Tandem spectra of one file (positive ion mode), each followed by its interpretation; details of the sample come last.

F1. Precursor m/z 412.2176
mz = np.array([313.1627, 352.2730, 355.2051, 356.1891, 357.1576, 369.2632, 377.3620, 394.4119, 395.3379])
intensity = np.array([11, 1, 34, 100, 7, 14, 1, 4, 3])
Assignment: Ion formula probably C21H31N3NaO4+. Another ion of the same compound would help confirm this. Retention time: 13.3 min.

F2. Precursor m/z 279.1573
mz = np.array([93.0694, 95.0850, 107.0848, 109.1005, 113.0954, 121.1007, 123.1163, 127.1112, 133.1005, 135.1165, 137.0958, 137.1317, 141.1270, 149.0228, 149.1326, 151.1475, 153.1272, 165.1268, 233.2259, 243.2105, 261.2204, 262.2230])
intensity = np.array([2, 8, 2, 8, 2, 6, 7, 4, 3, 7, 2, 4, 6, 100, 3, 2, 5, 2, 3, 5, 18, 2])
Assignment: Likely formula C16H22O4 ([M+H]+, ion C16H23O4+). Likely class: Benzene and substituted derivatives. Retention time: 13.5 min.
Peak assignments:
95.0850 = C7H11+ loss of C9H12O4
109.1005 = C8H13+ loss of C8H10O4
121.1007 = C9H13+ loss of C7H10O4
123.1163 = C9H15+ loss of C7H8O4
135.1165 = C10H15+ loss of C6H8O4
141.1270 = C9H17O+ loss of C7H6O3
149.0228 = C8H5O3+ loss of C8H18O
153.1272 = C10H17O+ loss of C6H6O3
Ranked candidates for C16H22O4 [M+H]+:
30% Dibutyl phthalate, CCCCOC(=O)c1ccccc1C(=O)OCCCC
7% Diisobutyl phthalate, CC(C)COC(=O)c1ccccc1C(=O)OCC(C)C
5% MEHP, CCCCC(CC)COC(=O)c1ccccc1C(=O)O
58% not listed

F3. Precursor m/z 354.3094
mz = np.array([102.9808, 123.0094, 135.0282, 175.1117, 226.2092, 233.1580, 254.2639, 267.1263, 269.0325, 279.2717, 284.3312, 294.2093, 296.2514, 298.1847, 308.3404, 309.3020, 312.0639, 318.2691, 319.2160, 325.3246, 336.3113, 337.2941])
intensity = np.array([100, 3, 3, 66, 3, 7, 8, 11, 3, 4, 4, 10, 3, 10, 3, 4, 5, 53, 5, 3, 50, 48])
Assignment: Likely siloxane background ion. A better scan would help confirm this. Retention time: 13.6 min.

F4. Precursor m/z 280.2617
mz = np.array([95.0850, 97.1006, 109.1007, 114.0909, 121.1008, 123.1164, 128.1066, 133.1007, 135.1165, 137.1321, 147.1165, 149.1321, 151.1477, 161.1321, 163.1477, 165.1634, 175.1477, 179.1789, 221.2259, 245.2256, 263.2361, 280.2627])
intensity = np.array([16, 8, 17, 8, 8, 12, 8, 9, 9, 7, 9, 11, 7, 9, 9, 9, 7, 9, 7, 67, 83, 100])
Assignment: Likely the lipid FA 18:2 amide (C18H33NO, [M+H]+). Retention time: 13.5 min.
Peak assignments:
95.0850 = C7H11+ loss of C11H23NO
97.1006 = C7H13+ loss of C11H21NO
109.1007 = C8H13+ loss of C10H21NO
114.0909 = C6H12NO+ loss of C12H22
121.1008 = C9H13+ loss of C9H21NO
123.1164 = C9H15+ loss of C9H19NO
128.1066 = C7H14NO+ loss of C11H20
133.1007 = C10H13+ loss of C8H21NO
135.1165 = C10H15+ loss of C8H19NO
137.1321 = C10H17+ loss of C8H17NO
147.1165 = C11H15+ loss of C7H19NO
149.1321 = C11H17+ loss of C7H17NO
151.1477 = C11H19+ loss of C7H15NO
163.1477 = C12H19+ loss of C6H15NO
165.1634 = C12H21+ loss of C6H13NO
179.1789 = C13H23+ loss of C5H11NO
221.2259 = C16H29+ loss of C2H5NO
245.2256 = C18H29+ loss of H2O + NH3
263.2361 = C18H31O+ loss of NH3
280.2627 = precursor

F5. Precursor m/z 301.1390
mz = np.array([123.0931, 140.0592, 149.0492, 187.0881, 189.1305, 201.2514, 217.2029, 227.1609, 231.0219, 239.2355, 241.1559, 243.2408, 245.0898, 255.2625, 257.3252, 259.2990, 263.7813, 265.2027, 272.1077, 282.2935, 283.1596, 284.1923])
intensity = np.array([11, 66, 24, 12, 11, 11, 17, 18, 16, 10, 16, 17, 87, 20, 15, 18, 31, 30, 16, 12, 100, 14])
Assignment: The ion is C16H22NaO4+. A better scan would help confirm this. Some main peaks are unassigned, so the spectrum may be mixed. Retention time: 13.6 min.

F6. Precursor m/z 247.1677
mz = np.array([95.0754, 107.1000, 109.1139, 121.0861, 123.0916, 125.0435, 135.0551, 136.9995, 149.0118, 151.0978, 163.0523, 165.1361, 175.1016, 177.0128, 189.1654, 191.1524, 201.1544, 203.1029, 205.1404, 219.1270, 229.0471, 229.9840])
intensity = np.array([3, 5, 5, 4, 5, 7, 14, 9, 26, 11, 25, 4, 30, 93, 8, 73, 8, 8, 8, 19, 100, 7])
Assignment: The ion is C16H23O2+. A better scan would help confirm this. Some main peaks are unassigned, so the spectrum may be mixed. Retention time: 13.4 min.

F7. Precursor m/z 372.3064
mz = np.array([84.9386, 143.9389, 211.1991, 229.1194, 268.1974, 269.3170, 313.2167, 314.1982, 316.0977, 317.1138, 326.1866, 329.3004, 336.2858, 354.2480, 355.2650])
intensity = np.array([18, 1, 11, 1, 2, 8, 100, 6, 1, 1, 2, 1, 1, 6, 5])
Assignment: The ion is C21H42NO4+. A better scan would help confirm this. Some main peaks are unassigned, so the spectrum may be mixed. Retention time: 13.5 min.

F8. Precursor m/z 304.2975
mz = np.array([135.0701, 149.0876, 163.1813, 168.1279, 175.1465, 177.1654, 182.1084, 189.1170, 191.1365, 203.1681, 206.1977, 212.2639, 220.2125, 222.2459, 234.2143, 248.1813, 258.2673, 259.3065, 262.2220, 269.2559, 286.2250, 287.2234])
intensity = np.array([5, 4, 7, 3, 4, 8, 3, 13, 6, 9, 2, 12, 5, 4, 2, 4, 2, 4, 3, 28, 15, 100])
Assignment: The ion is C21H38N+. A better scan would help confirm this. Some main peaks are unassigned, so the spectrum may be mixed. Retention time: 13.3 min.

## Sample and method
Sample origin: Homo sapiens
Mass spectrometer: LTQ Orbitrap Velos
Study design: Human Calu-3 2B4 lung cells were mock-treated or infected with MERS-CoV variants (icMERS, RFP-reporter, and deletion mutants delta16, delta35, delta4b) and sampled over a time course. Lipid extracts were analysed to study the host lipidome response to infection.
Time: 18 hours
Method: lipidomics, positive mode
Treatment: mock infection
Material: Calu-3 2B4 cells
Project: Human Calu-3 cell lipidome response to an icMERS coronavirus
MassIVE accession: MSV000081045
